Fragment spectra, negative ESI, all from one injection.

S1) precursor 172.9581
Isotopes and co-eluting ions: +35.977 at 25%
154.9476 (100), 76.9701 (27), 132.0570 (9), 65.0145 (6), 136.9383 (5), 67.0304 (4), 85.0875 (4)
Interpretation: Mass differences fit H2O to 154.9476. Composition C2H5O5S2-; not identified further. This scan alone may not settle the call. Retention time: 0.1 min. CE 77.

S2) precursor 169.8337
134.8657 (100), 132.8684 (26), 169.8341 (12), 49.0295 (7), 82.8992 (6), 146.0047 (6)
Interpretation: Likely inorganic or metal-containing ion. This scan alone may not settle the call. Retention time: 0.1 min. CE 77.

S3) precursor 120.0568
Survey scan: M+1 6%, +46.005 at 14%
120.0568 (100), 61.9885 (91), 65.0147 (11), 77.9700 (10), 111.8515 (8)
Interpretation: Composition C6H6N3-; not identified further. This scan alone may not settle the call. Retention time: 0.1 min. CE 77.

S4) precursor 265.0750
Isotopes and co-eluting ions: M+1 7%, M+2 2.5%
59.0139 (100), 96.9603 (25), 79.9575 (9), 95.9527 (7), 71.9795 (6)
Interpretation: Tentative composition C10H17O6S-. This scan alone may not settle the call. Retention time: 0.0 min. CE 77.

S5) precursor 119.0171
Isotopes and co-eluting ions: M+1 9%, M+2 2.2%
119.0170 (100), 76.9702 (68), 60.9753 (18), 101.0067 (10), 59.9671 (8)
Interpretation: Mass differences fit H2O to 101.0067, C3H6 to 76.9702. Fragments: 101.0067 C4H5OS-, 76.9702 CHO2S-, 60.9753 CHOS-. Tentative composition C4H7O2S-. Likely class: Sulfonyls. Retention time: 0.1 min. CE 77.

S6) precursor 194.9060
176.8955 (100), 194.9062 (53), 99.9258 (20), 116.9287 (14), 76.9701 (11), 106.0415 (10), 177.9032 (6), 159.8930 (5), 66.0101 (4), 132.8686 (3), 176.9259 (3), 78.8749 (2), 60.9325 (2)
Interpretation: Likely inorganic or metal-containing ion. Retention time: 0.0 min. CE 77.

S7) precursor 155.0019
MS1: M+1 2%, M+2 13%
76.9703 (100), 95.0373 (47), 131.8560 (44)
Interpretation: Tentative composition C3H7O5S-. This scan alone may not settle the call. Retention time: 0.0 min. CE 77.

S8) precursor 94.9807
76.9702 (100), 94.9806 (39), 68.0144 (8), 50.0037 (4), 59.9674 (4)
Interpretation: Mass differences fit H2O to 76.9702. Composition CH3O3S-; not identified further. This scan alone may not settle the call. Retention time: 0.1 min. CE 77.
Possible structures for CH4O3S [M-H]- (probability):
  22% Methanesulfonic acid, CS(=O)(=O)O
  5% C=S(=O)(O)O
  3% hydroxymethanesulfinic acid, O=S(O)CO
  70% other

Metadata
Species: Escherichia coli
MS platform: Thermo Orbitrap Exploris 240
Time: 0 h
Material: bacterial cell pellet
Strain: clinical isolate
Dose: 4x MIC
Dataset: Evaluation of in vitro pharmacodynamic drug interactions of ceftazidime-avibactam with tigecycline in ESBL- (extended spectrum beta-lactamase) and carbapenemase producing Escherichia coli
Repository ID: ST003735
